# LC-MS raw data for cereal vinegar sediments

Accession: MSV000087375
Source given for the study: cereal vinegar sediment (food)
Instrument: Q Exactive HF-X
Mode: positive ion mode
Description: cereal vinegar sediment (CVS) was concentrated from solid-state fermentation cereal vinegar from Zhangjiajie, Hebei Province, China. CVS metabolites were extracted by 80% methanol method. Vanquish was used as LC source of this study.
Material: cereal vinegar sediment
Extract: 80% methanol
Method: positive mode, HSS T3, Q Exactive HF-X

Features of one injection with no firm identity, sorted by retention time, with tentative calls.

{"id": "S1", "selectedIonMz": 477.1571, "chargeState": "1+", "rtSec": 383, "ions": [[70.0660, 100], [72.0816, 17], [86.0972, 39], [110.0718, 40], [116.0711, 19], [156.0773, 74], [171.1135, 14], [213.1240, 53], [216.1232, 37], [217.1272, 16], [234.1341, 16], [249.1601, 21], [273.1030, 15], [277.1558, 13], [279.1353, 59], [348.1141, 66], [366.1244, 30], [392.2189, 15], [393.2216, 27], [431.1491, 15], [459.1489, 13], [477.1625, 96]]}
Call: Precursor loses H2O to 459.1489. Low-mass fragments fit 171.1135 C8H15N2O2+, 156.0773 C6H10N3O2+, 116.0711 C5H10NO2+, 110.0718 C5H8N3+, 86.0972 C5H12N+, 72.0816 C4H10N+, 70.0660 C4H8N+. Commonly read as 110.0718 (histidine immonium), 86.0972 (leucine or isoleucine immonium), 70.0660 (proline immonium), though other structures fit. No formula scored well. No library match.

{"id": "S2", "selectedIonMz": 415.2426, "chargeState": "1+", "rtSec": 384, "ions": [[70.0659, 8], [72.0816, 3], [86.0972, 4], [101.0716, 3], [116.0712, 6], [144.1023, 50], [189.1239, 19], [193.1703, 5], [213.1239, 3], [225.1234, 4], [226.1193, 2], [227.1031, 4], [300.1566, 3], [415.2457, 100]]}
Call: Low-mass fragments fit 144.1023 C7H14NO2+, 116.0712 C5H10NO2+, 101.0716 C4H9N2O+, 86.0972 C5H12N+, 72.0816 C4H10N+, 70.0659 C4H8N+. Commonly read as 70.0659 (proline immonium), though other structures fit. No formula scored well. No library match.

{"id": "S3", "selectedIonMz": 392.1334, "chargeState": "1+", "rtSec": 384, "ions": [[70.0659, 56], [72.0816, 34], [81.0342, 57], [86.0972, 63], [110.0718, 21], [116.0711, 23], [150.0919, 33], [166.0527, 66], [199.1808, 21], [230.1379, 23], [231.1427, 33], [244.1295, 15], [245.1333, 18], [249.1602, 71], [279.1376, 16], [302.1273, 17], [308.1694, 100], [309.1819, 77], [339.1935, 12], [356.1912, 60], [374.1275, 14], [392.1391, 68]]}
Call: Low-mass fragments fit 150.0919 C9H12NO+, 116.0711 C5H10NO2+, 110.0718 C5H8N3+, 86.0972 C5H12N+, 81.0342 C5H5O+, 72.0816 C4H10N+, 70.0659 C4H8N+. Commonly read as 110.0718 (histidine immonium), 86.0972 (leucine or isoleucine immonium), 70.0659 (proline immonium), though other structures fit. No formula scored well. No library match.

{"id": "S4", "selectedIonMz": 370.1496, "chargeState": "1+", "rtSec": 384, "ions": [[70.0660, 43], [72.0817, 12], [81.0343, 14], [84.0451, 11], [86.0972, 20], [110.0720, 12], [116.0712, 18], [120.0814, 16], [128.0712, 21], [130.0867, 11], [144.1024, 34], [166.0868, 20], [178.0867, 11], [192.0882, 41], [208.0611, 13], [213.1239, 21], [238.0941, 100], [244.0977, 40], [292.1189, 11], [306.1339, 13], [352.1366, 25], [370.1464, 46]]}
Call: C17H24NO8+; most likely C17H23NO8 as [M+H]+. No structure assigned. A better scan would help confirm this.
Peak assignments: 292.1189 = C15H18NO5+ (C2H6O3 lost) | 244.0977 = C14H14NO3+ | 238.0941 = C8H16NO7+ | 208.0611 = C10H10NO4+ | 192.0882 = C7H14NO5+ | 178.0867 = C10H12NO2+ | 166.0868 = C9H12NO2+ | 144.1024 = C7H14NO2+ | 130.0867 = C6H12NO2+ | 128.0712 = C6H10NO2+ | 120.0814 = C8H10N+ | 116.0712 = C5H10NO2+ | 86.0972 = C5H12N+ | 84.0451 = C4H6NO+ | 81.0343 = C5H5O+ | 72.0817 = C4H10N+ | 70.0660 = C4H8N+

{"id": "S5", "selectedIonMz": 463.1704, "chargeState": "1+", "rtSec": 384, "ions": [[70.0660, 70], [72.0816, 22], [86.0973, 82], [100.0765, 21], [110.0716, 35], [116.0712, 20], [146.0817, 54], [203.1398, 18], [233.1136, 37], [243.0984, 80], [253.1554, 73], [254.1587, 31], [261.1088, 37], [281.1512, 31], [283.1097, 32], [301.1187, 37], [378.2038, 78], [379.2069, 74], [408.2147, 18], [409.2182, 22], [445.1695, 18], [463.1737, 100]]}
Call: Precursor loses C6H10O5 to 301.1187, C6H12O6 to 283.1097. Low-mass fragments fit 146.0817 C6H12NO3+, 116.0712 C5H10NO2+, 110.0716 C5H8N3+, 100.0765 C5H10NO+, 86.0973 C5H12N+, 72.0816 C4H10N+, 70.0660 C4H8N+. Commonly read as 110.0716 (histidine immonium), 86.0973 (leucine or isoleucine immonium), 70.0660 (proline immonium), though other structures fit. No formula scored well. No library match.

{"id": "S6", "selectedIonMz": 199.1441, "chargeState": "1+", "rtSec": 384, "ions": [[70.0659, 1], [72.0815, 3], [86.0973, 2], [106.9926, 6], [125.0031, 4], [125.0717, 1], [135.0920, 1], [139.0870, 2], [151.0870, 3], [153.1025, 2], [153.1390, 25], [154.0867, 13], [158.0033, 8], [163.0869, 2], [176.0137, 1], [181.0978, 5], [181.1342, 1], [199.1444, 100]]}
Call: C10H19N2O2+; most likely C10H18N2O2 as [M+H]+. No structure assigned.
Peak assignments: 199.1444 = C10H19N2O2+ (precursor) | 181.1342 = C10H17N2O+ (H2O lost) | 154.0867 = C8H12NO2+ (C2H7N lost) | 153.1390 = C9H17N2+ (CH2O2 lost) | 153.1025 = C8H13N2O+ (C2H6O lost) | 151.0870 = C8H11N2O+ (C2H8O lost) | 139.0870 = C7H11N2O+ (C3H8O lost) | 135.0920 = C8H11N2+ (C2H8O2 lost) | 125.0717 = C6H9N2O+ (C4H10O lost) | 86.0973 = C5H12N+ | 72.0815 = C4H10N+ | 70.0659 = C4H8N+

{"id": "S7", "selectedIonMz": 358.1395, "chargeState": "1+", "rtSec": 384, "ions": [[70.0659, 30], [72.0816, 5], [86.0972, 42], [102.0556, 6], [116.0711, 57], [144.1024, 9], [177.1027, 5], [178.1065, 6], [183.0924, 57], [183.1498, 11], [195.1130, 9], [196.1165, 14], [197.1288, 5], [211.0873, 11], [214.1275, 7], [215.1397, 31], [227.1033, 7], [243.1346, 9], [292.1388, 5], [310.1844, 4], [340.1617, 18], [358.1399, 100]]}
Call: Candidate ion formulas, none certain: C18H20N3O5+ (64% of fragment height). If right, neutral C18H19N3O5, [M+H]+. Under C18H20N3O5+: fragments: 227.1033 C10H15N2O4+, 211.0873 C13H11N2O+, 195.1130 C10H15N2O2+, 183.0924 C12H11N2+, 177.1027 C10H13N2O+, 144.1024 C7H14NO2+, 116.0711 C5H10NO2+, 102.0556 C4H8NO2+, 86.0972 C5H12N+, 72.0816 C4H10N+, 70.0659 C4H8N+. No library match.

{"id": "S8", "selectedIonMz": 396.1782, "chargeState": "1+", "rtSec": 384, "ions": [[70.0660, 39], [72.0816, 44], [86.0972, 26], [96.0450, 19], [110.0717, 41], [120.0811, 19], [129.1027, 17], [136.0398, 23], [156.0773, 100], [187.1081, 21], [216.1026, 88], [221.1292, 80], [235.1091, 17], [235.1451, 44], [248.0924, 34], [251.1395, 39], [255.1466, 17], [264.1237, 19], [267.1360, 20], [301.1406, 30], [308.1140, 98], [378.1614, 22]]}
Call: Precursor loses C5H7NO3 to 267.1360. Low-mass fragments fit 156.0773 C6H10N3O2+, 129.1027 C6H13N2O+, 120.0811 C8H10N+, 110.0717 C5H8N3+, 96.0450 C5H6NO+, 86.0972 C5H12N+, 72.0816 C4H10N+, 70.0660 C4H8N+. Commonly read as 120.0811 (phenylalanine immonium), 110.0717 (histidine immonium), 86.0972 (leucine or isoleucine immonium), though other structures fit. No formula scored well. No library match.

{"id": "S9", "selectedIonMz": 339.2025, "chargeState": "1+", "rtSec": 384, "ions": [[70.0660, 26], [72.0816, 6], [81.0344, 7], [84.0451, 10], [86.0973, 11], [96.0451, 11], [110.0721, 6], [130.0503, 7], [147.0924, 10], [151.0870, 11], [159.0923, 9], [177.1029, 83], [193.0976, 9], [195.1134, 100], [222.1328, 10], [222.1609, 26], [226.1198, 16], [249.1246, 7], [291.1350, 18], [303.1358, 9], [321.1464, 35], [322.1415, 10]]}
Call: Ion formula probably C16H27N4O4+.
Peak assignments: 249.1246 = C13H17N2O3+ (C3H10N2O lost) | 226.1198 = C10H16N3O3+ | 222.1609 = C12H20N3O+ | 195.1134 = C10H15N2O2+ | 193.0976 = C10H13N2O2+ | 177.1029 = C10H13N2O+ | 159.0923 = C10H11N2+ | 151.0870 = C8H11N2O+ | 147.0924 = C9H11N2+ | 130.0503 = C5H8NO3+ | 110.0721 = C5H8N3+ | 96.0451 = C5H6NO+ | 86.0973 = C5H12N+ | 84.0451 = C4H6NO+ | 81.0344 = C5H5O+ | 72.0816 = C4H10N+ | 70.0660 = C4H8N+

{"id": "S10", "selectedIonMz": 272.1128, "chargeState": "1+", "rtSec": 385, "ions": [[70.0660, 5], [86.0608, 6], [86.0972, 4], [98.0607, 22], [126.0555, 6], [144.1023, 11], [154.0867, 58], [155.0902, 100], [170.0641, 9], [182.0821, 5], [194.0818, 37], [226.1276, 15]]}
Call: Ion formula probably C12H18NO6+. A better scan would help confirm this.
Peak assignments: 194.0818 = C10H12NO3+ (C2H6O3 lost) | 182.0821 = C9H12NO3+ (C3H6O3 lost) | 154.0867 = C8H12NO2+ | 144.1023 = C7H14NO2+ | 126.0555 = C6H8NO2+ | 98.0607 = C5H8NO+ | 86.0972 = C5H12N+ | 86.0608 = C4H8NO+ | 70.0660 = C4H8N+

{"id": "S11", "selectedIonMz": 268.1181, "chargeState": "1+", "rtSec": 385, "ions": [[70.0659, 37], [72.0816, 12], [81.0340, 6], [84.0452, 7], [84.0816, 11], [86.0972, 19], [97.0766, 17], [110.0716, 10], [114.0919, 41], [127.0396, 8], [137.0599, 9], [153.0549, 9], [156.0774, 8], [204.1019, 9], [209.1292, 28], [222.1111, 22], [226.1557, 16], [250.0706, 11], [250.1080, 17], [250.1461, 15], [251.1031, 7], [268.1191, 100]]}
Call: Ion formula probably C13H18NO5+.
Peak assignments: 268.1191 = C13H18NO5+ (precursor) | 250.1080 = C13H16NO4+ (H2O lost) | 204.1019 = C12H14NO2+ (CH2O2 + H2O lost) | 153.0549 = C8H9O3+ | 137.0599 = C8H9O2+ | 127.0396 = C6H7O3+ | 114.0919 = C6H12NO+ | 86.0972 = C5H12N+ | 84.0816 = C5H10N+ | 84.0452 = C4H6NO+ | 81.0340 = C5H5O+ | 72.0816 = C4H10N+ | 70.0659 = C4H8N+

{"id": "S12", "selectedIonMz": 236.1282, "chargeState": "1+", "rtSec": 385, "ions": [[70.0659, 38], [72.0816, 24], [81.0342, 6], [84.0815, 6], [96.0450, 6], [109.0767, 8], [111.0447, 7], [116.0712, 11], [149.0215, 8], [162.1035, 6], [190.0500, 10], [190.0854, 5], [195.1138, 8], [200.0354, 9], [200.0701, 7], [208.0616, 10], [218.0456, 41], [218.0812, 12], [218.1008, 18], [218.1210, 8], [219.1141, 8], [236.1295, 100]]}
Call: Ion formula probably C13H18NO3+.

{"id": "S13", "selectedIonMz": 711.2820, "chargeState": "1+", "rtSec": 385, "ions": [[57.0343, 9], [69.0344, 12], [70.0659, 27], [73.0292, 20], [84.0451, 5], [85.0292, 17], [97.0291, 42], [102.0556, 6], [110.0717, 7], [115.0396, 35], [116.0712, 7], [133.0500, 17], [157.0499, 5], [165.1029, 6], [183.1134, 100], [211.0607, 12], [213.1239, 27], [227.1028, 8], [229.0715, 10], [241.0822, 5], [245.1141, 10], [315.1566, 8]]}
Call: Low-mass fragments fit 165.1029 C9H13N2O+, 133.0500 C5H9O4+, 116.0712 C5H10NO2+, 115.0396 C5H7O3+, 110.0717 C5H8N3+, 102.0556 C4H8NO2+, 97.0291 C5H5O2+, 85.0292 C4H5O2+, 84.0451 C4H6NO+, 73.0292 C3H5O2+, 70.0659 C4H8N+, 69.0344 C4H5O+. Commonly read as 70.0659 (proline immonium), though other structures fit. No formula scored well. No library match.

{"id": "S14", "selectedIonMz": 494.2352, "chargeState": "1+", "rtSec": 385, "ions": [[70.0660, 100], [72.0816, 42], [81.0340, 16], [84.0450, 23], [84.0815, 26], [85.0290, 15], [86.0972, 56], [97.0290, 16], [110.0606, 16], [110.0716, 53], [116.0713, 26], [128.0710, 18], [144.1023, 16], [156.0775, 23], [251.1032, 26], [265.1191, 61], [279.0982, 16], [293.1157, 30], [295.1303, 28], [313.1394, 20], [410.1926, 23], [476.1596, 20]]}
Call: Low-mass fragments fit 156.0775 C6H10N3O2+, 144.1023 C7H14NO2+, 128.0710 C6H10NO2+, 116.0713 C5H10NO2+, 110.0716 C5H8N3+, 110.0606 C6H8NO+, 97.0290 C5H5O2+, 86.0972 C5H12N+, 85.0290 C4H5O2+, 84.0815 C5H10N+, 84.0450 C4H6NO+, 81.0340 C5H5O+, 72.0816 C4H10N+, 70.0660 C4H8N+. Commonly read as 110.0716 (histidine immonium), 86.0972 (leucine or isoleucine immonium), 84.0815 (lysine or pipecolate immonium), though other structures fit. No formula scored well. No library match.

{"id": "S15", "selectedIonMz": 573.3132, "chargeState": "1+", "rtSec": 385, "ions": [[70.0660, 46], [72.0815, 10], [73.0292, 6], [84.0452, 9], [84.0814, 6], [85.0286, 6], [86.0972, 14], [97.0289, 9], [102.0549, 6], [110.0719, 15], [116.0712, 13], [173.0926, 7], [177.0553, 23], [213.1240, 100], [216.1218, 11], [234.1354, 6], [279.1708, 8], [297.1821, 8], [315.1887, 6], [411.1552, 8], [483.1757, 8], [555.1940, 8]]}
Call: C26H45N4O10+; most likely C13H22N2O5 as [2M+H]+. No structure assigned. Class: Carboxylic acids and derivatives. Another ion of the same compound would help confirm this.
Peak assignments: 315.1887 = C10H27N4O7+ | 297.1821 = C15H25N2O4+ | 279.1708 = C15H23N2O3+ | 234.1354 = C10H20NO5+ | 213.1240 = C10H17N2O3+ | 177.0553 = C10H9O3+ | 173.0926 = C7H13N2O3+ | 116.0712 = C5H10NO2+ | 110.0719 = C5H8N3+ | 102.0549 = C4H8NO2+ | 97.0289 = C5H5O2+ | 86.0972 = C5H12N+ | 85.0286 = C4H5O2+ | 84.0814 = C5H10N+ | 84.0452 = C4H6NO+ | 73.0292 = C3H5O2+ | 72.0815 = C4H10N+ | 70.0660 = C4H8N+

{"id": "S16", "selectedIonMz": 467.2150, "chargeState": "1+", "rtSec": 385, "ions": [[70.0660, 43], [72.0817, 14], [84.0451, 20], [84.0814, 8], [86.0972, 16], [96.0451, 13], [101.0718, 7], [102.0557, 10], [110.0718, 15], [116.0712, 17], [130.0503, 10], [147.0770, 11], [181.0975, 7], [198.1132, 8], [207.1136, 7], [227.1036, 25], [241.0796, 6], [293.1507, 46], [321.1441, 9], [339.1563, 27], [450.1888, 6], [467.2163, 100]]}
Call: Low-mass fragments fit 147.0770 C5H11N2O3+, 130.0503 C5H8NO3+, 116.0712 C5H10NO2+, 110.0718 C5H8N3+, 102.0557 C4H8NO2+, 101.0718 C4H9N2O+, 96.0451 C5H6NO+, 86.0972 C5H12N+, 84.0814 C5H10N+, 84.0451 C4H6NO+, 72.0817 C4H10N+, 70.0660 C4H8N+. Commonly read as 110.0718 (histidine immonium), 86.0972 (leucine or isoleucine immonium), 84.0814 (lysine or pipecolate immonium), though other structures fit. Candidate ion formulas, none certain: C21H31N4O8+ (100% of fragment height); C24H32N2NaO6+ (92% of fragment height). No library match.

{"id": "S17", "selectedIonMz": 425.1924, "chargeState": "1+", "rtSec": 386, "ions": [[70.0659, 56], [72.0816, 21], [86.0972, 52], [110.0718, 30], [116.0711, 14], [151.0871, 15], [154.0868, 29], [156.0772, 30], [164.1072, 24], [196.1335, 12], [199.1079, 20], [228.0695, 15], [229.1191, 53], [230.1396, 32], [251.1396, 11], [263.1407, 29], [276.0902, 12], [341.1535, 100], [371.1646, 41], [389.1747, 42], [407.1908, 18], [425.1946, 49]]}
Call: Ion formula probably C20H29N2O8+. A better scan would help confirm this.
Peak assignments: 425.1946 = C20H29N2O8+ (precursor) | 276.0902 = C17H12N2O2+• | 263.1407 = C14H19N2O3+ | 251.1396 = C13H19N2O3+ | 230.1396 = C11H20NO4+ | 229.1191 = C10H17N2O4+ | 199.1079 = C9H15N2O3+ | 196.1335 = C11H18NO2+ | 164.1072 = C10H14NO+ | 154.0868 = C8H12NO2+ | 151.0871 = C8H11N2O+ | 116.0711 = C5H10NO2+ | 86.0972 = C5H12N+ | 72.0816 = C4H10N+ | 70.0659 = C4H8N+
Possible structures for C20H28N2O8 [M+H]+ (probability): O=C(O)C(Cc1ccccc1)NC(=O)C1CCCN1CC(=O)C(O)C(O)C(O)CO (in silico): 0.06 | O=C(O)C(Cc1ccccc1)NC(=O)C1CCCN1CC1(O)OC(CO)C(O)C1O (in silico): 0.06 | something else: 0.88

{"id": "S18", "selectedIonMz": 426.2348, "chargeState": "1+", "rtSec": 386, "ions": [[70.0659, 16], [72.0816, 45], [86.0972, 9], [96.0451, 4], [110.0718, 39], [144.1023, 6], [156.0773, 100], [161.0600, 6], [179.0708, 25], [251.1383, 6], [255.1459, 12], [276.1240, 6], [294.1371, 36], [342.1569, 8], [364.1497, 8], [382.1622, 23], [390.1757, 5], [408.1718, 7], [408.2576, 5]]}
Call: Low-mass fragments fit 156.0773 C6H10N3O2+, 144.1023 C7H14NO2+, 110.0718 C5H8N3+, 86.0972 C5H12N+, 72.0816 C4H10N+, 70.0659 C4H8N+. Commonly read as 110.0718 (histidine immonium), 70.0659 (proline immonium), though other structures fit. Candidate ion formulas, none certain: C19H32N5O6+ (81% of fragment height). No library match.

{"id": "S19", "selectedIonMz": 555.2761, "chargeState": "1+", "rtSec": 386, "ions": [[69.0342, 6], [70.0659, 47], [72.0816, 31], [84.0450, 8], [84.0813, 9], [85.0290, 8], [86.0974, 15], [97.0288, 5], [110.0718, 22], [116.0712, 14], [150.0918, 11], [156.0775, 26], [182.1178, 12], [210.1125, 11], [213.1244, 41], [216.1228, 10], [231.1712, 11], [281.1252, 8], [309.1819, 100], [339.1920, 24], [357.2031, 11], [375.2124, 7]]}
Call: Precursor loses C12H20O10 to 231.1712. Low-mass fragments fit 156.0775 C6H10N3O2+, 150.0918 C9H12NO+, 116.0712 C5H10NO2+, 110.0718 C5H8N3+, 97.0288 C5H5O2+, 86.0974 C5H12N+, 85.0290 C4H5O2+, 84.0813 C5H10N+, 84.0450 C4H6NO+, 72.0816 C4H10N+, 70.0659 C4H8N+, 69.0342 C4H5O+. Commonly read as 110.0718 (histidine immonium), 70.0659 (proline immonium), though other structures fit. No formula scored well. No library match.

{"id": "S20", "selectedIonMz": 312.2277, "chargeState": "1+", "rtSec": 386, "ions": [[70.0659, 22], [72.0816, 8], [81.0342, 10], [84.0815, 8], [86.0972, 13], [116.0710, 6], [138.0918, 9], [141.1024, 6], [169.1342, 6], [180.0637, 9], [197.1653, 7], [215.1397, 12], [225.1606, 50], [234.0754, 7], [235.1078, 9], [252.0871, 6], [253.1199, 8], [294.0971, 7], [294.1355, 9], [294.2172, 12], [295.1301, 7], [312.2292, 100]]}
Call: Ion formula probably C16H30N3O3+.
Peak assignments: 312.2292 = C16H30N3O3+ (precursor) | 225.1606 = C12H21N2O2+ (C4H9NO lost) | 215.1397 = C10H19N2O3+ (C6H11N lost) | 197.1653 = C11H21N2O+ | 169.1342 = C9H17N2O+ | 141.1024 = C7H13N2O+ | 138.0918 = C8H12NO+ | 116.0710 = C5H10NO2+ | 86.0972 = C5H12N+ | 84.0815 = C5H10N+ | 81.0342 = C5H5O+ | 72.0816 = C4H10N+ | 70.0659 = C4H8N+

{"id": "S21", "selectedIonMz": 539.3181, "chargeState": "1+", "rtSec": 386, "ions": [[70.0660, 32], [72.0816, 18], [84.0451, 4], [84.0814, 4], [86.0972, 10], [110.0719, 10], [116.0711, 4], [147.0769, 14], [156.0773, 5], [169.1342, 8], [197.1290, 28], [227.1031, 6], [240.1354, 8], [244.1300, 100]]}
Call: [M+H]+ of C25H42N6O7; a weak lead is CC(C)C(N)C(=O)N1CCCC1C(=O)NC(C(=O)N1CCCC1C(=O)NC(CCC(N)=O)C(=O)O)C(C)C or something close to it.
Peak assignments: 244.1300 = C10H18N3O4+ | 240.1354 = C11H18N3O3+ | 227.1031 = C10H15N2O4+ | 197.1290 = C10H17N2O2+ | 169.1342 = C9H17N2O+ | 156.0773 = C6H10N3O2+ | 147.0769 = C5H11N2O3+ | 116.0711 = C5H10NO2+ | 110.0719 = C5H8N3+ | 86.0972 = C5H12N+ | 84.0814 = C5H10N+ | 84.0451 = C4H6NO+ | 72.0816 = C4H10N+ | 70.0660 = C4H8N+
Possible structures for C25H42N6O7 [M+H]+ (probability): CC(C)C(N)C(=O)N1CCCC1C(=O)NC(C(=O)N1CCCC1C(=O)NC(CCC(N)=O)C(=O)O)C(C)C: 0.60 | something else: 0.40

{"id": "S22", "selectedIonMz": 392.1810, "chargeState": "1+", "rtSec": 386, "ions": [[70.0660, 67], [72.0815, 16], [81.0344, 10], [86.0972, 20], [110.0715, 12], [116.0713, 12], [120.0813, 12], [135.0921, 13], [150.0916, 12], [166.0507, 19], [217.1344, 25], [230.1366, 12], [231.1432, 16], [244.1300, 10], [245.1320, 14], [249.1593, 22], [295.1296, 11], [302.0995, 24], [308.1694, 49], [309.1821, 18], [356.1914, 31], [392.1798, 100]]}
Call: Low-mass fragments fit 150.0916 C9H12NO+, 135.0921 C8H11N2+, 120.0813 C8H10N+, 116.0713 C5H10NO2+, 110.0715 C5H8N3+, 86.0972 C5H12N+, 81.0344 C5H5O+, 72.0815 C4H10N+, 70.0660 C4H8N+. Commonly read as 120.0813 (phenylalanine immonium), 110.0715 (histidine immonium), 86.0972 (leucine or isoleucine immonium), though other structures fit. No formula scored well. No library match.
